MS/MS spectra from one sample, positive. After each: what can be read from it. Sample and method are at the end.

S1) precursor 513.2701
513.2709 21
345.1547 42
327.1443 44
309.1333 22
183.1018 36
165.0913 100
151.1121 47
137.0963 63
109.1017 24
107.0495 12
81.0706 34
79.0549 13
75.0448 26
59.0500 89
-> Ion formula probably C26H41O10+. tR 5.1 min.

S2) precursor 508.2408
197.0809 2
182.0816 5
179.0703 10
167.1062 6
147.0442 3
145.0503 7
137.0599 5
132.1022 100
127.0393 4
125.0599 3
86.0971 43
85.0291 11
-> Ion formula probably C22H38NO12+. This scan alone may not settle the call. tR 1.9 min.

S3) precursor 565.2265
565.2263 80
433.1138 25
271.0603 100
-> Ion formula probably C26H38NaO12+. This scan alone may not settle the call. tR 4.5 min.

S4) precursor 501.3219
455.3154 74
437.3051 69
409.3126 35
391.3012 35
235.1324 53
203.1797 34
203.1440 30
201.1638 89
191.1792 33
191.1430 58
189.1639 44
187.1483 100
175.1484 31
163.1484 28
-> Fragments: 201.1638 C15H21+, 187.1483 C14H19+. Likely formula C30H44O6 ([M+H]+, ion C30H45O6+). tR 5.1 min.

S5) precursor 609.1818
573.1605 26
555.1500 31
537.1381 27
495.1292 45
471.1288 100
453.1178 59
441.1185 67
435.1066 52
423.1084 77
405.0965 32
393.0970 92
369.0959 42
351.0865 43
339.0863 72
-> Tentatively COc1ccc(-c2cc(=O)c3c(O)c(C4OC(CO)C(O)C(O)C4O)c(O)c(C4OC(CO)C(O)C(O)C4O)c3o2)cc1 or a related isomer (C28H32O15, [M+H]+). tR 4.3 min.
Candidates for C28H32O15 [M+H]+, with the chance of each: COc1ccc(-c2cc(=O)c3c(O)c(C4OC(CO)C(O)C(O)C4O)c(O)c(C4OC(CO)C(O)C(O)C4O)c3o2)cc1 (19%); 3,6-Diglucopyranosyl-5,7-dihydroxy-4'-methoxyflavone, COc1ccc(-c2oc3cc(O)c(C4OC(CO)C(O)C(O)C4O)c(O)c3c(=O)c2C2OC(CO)C(O)C(O)C2O)cc1 (10%); other (71%)

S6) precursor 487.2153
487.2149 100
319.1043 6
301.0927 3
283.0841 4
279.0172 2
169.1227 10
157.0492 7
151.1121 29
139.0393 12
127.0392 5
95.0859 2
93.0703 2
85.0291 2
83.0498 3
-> Ion formula probably C21H36NaO11+. This scan alone may not settle the call. tR 4.3 min.
Candidates for C21H36O11 [M+Na]+, with the chance of each: C=CC(C)(CCC=C(C)CO)OC1OC(COC2OCC(O)C(O)C2O)C(O)C(O)C1O (18%); C=CC(C)(CCC=C(C)CO)OC1OC(COC2OCC(O)(CO)C2O)C(O)C(O)C1O (7%); other (75%)

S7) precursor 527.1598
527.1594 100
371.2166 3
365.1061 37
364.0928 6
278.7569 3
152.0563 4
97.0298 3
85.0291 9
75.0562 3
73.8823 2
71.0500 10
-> Main product ions: 365.1061 C12H22NaO11+, 85.0291 C4H5O2+, 71.0500 C4H7O+. Likely formula C18H32O16 ([M+Na]+, ion C18H32NaO16+). Likely class: Organooxygen compounds. tR 1.9 min.
Candidates for C18H32O16 [M+Na]+, with the chance of each: Melezitose, OCC1OC(OC2C(O)C(CO)OC2(CO)OC2OC(CO)C(O)C(O)C2O)C(O)C(O)C1O (35%); other (65%)

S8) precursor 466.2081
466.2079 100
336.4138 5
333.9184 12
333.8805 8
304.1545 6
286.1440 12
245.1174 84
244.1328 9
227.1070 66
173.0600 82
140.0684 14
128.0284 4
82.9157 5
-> Ion formula probably C23H32NO9+. This scan alone may not settle the call. tR 4.5 min.

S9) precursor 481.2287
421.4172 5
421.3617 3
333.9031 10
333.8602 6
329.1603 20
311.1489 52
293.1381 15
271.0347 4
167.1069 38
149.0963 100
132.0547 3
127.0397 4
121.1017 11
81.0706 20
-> Formula candidates: C22H33N4O8+ (score 0.12, explains 73%). Low-mass fragments fit 121.1017 C9H13+, 81.0706 C6H9+. tR 3.8 min.

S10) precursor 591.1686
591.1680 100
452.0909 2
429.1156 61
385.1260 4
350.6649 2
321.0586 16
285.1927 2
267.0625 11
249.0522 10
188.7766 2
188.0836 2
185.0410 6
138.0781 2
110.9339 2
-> Assigned ions: 429.1156 C20H22NaO9+, 321.0586 C13H14NaO8+, 267.0625 C14H12NaO4+, 249.0522 C14H10NaO3+. Tentatively O=C(OCc1ccccc1)c1c(OC2OC(CO)C(O)C(O)C2O)cccc1OC1OC(CO)C(O)C(O)C1O or a related isomer (C26H32O14, [M+Na]+). Likely class: Organooxygen compounds. tR 3.6 min.
Candidates for C26H32O14 [M+Na]+, with the chance of each: O=C(OCc1ccccc1)c1c(OC2OC(CO)C(O)C(O)C2O)cccc1OC1OC(CO)C(O)C(O)C1O (23%); O=C(OCc1ccccc1)c1cccc(OC2OC(CO)C(O)C(O)C2O)c1OC1OC(CO)C(O)C(O)C1O (11%); other (66%)

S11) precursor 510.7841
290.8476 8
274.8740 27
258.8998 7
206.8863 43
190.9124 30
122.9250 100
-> Likely inorganic or metal-containing ion. tR 1.8 min.

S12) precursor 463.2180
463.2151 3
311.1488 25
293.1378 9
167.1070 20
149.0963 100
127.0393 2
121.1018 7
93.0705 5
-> Fragment formulas: 311.1488 C16H23O6+, 149.0963 C10H13O+. Ion formula probably C21H35O11+. Likely class: Saccharolipids. tR 3.8 min.

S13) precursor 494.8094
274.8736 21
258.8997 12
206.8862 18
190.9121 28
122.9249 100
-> Likely inorganic or metal-containing ion. tR 1.8 min.

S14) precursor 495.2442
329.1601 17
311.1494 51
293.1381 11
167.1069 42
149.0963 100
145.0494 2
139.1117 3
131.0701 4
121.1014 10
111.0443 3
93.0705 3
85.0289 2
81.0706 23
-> Main product ions: 329.1601 C16H25O7+, 167.1069 C10H15O2+, 149.0963 C10H13O+, 81.0706 C6H9+. Likely formula C22H38O12 ([M+H]+, ion C22H39O12+). Likely class: Saccharolipids. tR 3.9 min.

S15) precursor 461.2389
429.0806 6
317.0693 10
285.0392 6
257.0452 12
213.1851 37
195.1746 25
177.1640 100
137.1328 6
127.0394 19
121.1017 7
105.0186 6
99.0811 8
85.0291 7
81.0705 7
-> Main product ions: 213.1851 C13H25O2+, 177.1640 C13H21+. Likely formula C22H36O10 ([M+H]+, ion C22H37O10+). tR 5.0 min.

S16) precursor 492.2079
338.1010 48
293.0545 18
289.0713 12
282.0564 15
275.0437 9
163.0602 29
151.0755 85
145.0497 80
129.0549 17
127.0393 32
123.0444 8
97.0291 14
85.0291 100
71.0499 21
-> Fragments: 151.0755 C9H11O2+, 85.0291 C4H5O2+. [M+NH4]+ of C21H30O12; probably C=CCc1ccc(OC2OC(COC3OC(CO)C(O)C(O)C3O)C(O)C(O)C2O)c(O)c1 or a near isomer. Likely class: Organooxygen compounds. tR 4.1 min.

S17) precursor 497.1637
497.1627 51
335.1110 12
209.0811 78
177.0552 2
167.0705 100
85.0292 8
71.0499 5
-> Likely formula C21H30O12 ([M+Na]+, ion C21H30NaO12+). This scan alone may not settle the call. tR 4.1 min.

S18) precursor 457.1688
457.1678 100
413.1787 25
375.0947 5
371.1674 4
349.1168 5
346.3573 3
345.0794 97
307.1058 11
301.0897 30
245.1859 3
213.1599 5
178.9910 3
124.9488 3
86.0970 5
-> Likely formula C19H30O11 ([M+Na]+, ion C19H30NaO11+). This scan alone may not settle the call. tR 4.7 min.

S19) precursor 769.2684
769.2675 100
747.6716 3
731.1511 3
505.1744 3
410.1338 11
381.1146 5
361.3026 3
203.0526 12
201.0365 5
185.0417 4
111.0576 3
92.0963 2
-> Likely formula C37H46O16 ([M+Na]+, ion C37H46NaO16+). Likely class: Lignan glycosides. tR 5.1 min.

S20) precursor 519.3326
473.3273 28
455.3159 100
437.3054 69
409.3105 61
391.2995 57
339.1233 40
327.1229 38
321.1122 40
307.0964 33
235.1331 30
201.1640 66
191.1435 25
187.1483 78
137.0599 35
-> Fragment formulas: 455.3159 C29H43O4+, 187.1483 C14H19+. [M+H]+ of C30H46O7; probably CC1(C)CCC2(C(=O)O)CCC3(C)C(=CCC4C5(C)CC(O)C(O)C(C)(C(=O)O)C5CCC43C)C2C1O or a near isomer. Likely class: Prenol lipids. tR 5.1 min.

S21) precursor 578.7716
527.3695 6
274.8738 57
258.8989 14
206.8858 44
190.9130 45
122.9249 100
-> Likely inorganic or metal-containing ion. tR 1.8 min.

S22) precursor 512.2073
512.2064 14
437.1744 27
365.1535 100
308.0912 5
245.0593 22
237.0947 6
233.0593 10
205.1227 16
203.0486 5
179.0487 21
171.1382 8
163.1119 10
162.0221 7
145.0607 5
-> Assigned ions: 437.1744 C21H29N2O6S+, 365.1535 C18H25N2O4S+, 205.1227 C13H17O2+. Likely formula C23H33N3O8S ([M+H]+, ion C23H34N3O8S+). Likely class: Carboxylic acids and derivatives. tR 4.4 min.
Candidates for C23H33N3O8S [M+H]+, with the chance of each: CCCC(SCC(NC(=O)CCC(N)C(=O)O)C(=O)NCC(=O)O)C1(C)OC(=O)C2=C1CCC=C2 (15%); CC(C)(C)c1ccc(C(CC(=O)O)SCC(NC(=O)CCC(N)C(=O)O)C(=O)NCC(=O)O)cc1 (in silico) (5%); other (80%)

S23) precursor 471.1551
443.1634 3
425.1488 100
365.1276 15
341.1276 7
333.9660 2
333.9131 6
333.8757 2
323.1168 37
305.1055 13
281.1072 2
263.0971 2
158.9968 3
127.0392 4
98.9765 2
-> Formula candidates: C27H23N2O6+ (score 0.85, explains 66%). The first would be C27H22N2O6 as [M+H]+. Under C27H23N2O6+: peaks explained: 425.1488 C26H21N2O4+, 365.1276 C24H17N2O2+. tR 3.9 min.

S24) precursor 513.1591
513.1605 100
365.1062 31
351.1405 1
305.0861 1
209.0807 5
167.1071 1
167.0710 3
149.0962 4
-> Composition C23H29O13+; not identified further. This scan alone may not settle the call. tR 3.8 min.

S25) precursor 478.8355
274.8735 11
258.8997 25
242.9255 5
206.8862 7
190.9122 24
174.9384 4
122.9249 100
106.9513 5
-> Likely inorganic or metal-containing ion. tR 1.8 min.

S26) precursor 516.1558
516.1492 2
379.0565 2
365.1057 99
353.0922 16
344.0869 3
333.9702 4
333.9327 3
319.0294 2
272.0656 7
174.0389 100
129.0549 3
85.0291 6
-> Ion formula probably C18H30NO16+. Another ion of the same compound would help confirm this. tR 1.8 min.

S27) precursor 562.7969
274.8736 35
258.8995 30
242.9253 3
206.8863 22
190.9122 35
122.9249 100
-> Likely inorganic or metal-containing ion. tR 1.8 min.

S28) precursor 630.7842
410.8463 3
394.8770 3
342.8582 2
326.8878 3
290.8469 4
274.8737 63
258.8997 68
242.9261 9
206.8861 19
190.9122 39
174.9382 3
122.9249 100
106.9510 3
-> Likely inorganic or metal-containing ion. tR 1.8 min.

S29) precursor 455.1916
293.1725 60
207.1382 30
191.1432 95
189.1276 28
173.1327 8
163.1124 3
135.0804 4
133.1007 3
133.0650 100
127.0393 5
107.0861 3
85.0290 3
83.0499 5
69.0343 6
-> Fragment formulas: 191.1432 C13H19O+, 133.0650 C9H9O+. Ion formula probably C22H31O10+. tR 5.0 min.

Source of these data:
Organism or sample type: Mentha x piperita
Instrument: Orbitrap Fusion
Study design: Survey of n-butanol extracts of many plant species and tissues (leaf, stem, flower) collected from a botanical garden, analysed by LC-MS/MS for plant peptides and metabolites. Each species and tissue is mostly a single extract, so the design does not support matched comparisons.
Material: flower
Setting: botanical garden, adult live plants
Study: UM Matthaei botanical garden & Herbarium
